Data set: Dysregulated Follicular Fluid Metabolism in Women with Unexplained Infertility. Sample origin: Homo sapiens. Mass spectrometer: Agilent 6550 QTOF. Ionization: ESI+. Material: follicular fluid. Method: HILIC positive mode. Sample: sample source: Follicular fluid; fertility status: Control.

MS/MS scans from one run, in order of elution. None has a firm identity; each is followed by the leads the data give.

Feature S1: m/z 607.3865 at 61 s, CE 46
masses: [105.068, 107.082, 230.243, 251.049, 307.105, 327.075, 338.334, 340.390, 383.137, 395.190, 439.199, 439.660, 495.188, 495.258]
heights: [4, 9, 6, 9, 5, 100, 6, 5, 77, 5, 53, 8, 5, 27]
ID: Ion formula probably C38H56O4P+. This spectrum alone may not be enough to confirm it. Confidence 0.61.
Structure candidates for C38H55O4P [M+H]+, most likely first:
  CC(C)(C)c1ccc(OP(=O)(Oc2ccc(C(C)(C)C)cc2C(C)(C)C)Oc2ccc(C(C)(C)C)cc2C(C)(C)C)cc1 (in silico), p=0.09
  (2-tert-butylphenyl) bis(2,4-ditert-butylphenyl) phosphate, CC(C)(C)c1ccc(OP(=O)(Oc2ccccc2C(C)(C)C)Oc2ccc(C(C)(C)C)cc2C(C)(C)C)c(C(C)(C)C)c1, p=0.03
  other, p=0.88

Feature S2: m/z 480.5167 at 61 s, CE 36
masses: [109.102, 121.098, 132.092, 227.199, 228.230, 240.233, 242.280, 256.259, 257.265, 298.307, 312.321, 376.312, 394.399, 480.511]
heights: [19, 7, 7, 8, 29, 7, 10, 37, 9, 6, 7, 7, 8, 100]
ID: No confident formula. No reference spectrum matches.

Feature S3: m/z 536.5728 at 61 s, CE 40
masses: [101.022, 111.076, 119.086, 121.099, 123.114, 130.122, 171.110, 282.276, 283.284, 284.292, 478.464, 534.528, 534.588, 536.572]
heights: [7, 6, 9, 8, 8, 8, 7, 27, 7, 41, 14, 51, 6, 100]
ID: Small ions: 101.022 C4H5O3+. No confident formula. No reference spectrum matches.
